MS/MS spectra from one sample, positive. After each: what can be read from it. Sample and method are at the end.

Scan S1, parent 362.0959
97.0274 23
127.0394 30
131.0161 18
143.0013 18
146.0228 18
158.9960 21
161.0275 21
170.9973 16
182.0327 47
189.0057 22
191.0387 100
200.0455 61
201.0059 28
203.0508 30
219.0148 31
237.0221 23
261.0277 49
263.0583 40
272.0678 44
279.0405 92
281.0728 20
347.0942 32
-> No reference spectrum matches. No confident formula. Mass differences fit C6H12O6 to 182.0327. Elutes at 0.2 min.

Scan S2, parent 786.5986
124.9991 2
146.9790 3
184.0726 100
185.0782 7
341.3014 2
601.5178 24 C39H69O4+
602.5236 11
603.5271 6
604.5442 3
605.5508 20 C39H73O4+
606.5544 3
728.5217 4
786.5986 6 precursor
-> Best ion formula, uncertain: C44H85NO8P+. A better scan would help confirm this. Elutes at 9.1 min.

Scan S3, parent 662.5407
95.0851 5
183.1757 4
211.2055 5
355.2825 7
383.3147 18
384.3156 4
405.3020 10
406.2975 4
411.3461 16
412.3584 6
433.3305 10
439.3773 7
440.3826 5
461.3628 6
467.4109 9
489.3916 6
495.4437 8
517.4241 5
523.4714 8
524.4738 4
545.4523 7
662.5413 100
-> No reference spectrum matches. No confident formula. Elutes at 10.9 min.

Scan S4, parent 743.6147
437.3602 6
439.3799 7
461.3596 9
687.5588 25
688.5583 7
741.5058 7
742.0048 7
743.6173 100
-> Best ion formula, uncertain: C45H84NaO6+. A better scan would help confirm this. Elutes at 11.1 min.

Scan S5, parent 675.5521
85.1044 2
95.0848 2 C7H11+
369.2994 3
383.3143 4
391.2826 2 C22H40NaO4+
397.3339 5
398.3294 3
405.2987 2 C23H42NaO4+
411.3443 4 C23H48NaO4+
412.3525 2
419.3135 4 C24H44NaO4+
425.3575 2
433.3262 3
447.3436 2 C26H48NaO4+
565.5215 7 C36H69O4+
566.5064 2 C39H66O2+•
587.5004 4 C36H68NaO4+
588.4998 3
675.5523 100 precursor
-> C40H76NaO6+; most likely C40H76O6 as [M+Na]+. No structure assigned. Likely class: Glycerolipids. Elutes at 12.1 min.

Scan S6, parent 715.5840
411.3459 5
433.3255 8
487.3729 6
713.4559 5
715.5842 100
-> Composition C43H80NaO6+; not identified further. A better scan would help confirm this. Elutes at 13.0 min.

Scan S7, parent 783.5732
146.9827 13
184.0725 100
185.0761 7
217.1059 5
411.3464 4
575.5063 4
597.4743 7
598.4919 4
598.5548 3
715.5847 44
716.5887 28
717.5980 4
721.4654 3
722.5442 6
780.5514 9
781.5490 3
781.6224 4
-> Best ion formula, uncertain: C42H82NNaO8P+. What was isolated is the M+1 isotope of that ion. Elutes at 13.1 min.

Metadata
Instrument: maXis
Method: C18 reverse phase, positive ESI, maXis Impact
Run type: blank
Data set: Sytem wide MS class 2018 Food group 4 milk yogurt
Tags: yogurt, milk, food, GFOP
